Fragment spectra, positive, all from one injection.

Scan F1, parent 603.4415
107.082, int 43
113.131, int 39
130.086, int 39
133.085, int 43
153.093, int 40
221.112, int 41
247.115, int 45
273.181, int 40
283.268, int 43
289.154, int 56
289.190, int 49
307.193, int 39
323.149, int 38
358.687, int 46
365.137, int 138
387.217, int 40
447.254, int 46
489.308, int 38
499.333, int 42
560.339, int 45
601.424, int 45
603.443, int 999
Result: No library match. No formula scored well. Fragments with one fitting formula: 113.131 C8H17+. It comes off at 7.2 min.

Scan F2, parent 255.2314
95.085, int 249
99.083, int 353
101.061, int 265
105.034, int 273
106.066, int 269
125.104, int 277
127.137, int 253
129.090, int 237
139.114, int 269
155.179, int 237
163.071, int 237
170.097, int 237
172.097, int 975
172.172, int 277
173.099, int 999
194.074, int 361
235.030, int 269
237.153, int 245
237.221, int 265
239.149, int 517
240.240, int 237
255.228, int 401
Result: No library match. No formula scored well. Precursor loses H2O to 237.221. Fragments with one fitting formula: 155.179 C11H23+, 101.061 C5H9O2+. It comes off at 7.3 min.

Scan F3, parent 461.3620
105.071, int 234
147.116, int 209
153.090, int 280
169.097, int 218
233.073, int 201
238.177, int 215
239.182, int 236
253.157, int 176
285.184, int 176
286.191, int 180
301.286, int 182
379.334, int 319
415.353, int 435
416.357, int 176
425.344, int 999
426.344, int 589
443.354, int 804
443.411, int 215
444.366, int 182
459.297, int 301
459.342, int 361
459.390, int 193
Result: Best ion formula, uncertain: C29H49O4+. It comes off at 7.3 min.

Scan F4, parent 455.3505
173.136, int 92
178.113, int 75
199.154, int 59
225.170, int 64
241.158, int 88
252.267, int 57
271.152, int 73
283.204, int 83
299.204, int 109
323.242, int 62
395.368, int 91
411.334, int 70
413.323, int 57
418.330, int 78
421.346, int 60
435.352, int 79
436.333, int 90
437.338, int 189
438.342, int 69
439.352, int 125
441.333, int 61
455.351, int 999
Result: Best ion formula, uncertain: C30H47O3+. A better scan would help confirm this. It comes off at 7.5 min.

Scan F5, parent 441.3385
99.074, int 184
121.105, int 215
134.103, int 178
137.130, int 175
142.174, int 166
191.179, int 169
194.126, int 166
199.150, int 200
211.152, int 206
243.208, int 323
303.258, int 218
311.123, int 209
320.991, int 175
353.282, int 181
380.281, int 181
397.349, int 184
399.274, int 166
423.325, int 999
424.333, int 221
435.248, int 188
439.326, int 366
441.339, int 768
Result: Best ion formula, uncertain: C29H45O3+. Some main peaks are unassigned, so the spectrum may be mixed. It comes off at 7.6 min.

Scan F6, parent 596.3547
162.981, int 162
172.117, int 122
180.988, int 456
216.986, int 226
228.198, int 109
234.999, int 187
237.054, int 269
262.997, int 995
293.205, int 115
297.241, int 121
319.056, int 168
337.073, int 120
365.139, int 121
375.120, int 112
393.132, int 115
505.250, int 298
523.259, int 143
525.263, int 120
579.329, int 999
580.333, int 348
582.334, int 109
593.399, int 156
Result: Best ion formula, uncertain: C28H55NO10P+. It comes off at 7.6 min.

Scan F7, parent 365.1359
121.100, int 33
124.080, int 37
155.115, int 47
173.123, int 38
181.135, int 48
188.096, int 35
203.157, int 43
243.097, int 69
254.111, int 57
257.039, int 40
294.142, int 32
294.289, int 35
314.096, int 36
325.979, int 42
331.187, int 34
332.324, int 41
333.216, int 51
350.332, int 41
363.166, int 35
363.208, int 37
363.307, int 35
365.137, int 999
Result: The ion is C20H22NaO5+. Another ion of the same compound would help confirm this. It comes off at 7.7 min.

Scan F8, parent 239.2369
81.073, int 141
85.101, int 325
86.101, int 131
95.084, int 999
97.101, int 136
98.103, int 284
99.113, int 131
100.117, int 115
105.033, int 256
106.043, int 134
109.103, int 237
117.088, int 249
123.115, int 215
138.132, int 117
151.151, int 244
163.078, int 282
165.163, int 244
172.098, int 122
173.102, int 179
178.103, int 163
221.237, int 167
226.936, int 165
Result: Best ion formula, uncertain: C16H31O+. Some main peaks are unassigned, so the spectrum may be mixed. It comes off at 7.7 min.

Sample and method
Species: Homo sapiens
MS platform: maXis (Bruker Daltonics maXis series)
Preparation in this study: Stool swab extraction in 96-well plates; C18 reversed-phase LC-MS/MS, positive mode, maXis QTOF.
Sample: material: human stool
Title: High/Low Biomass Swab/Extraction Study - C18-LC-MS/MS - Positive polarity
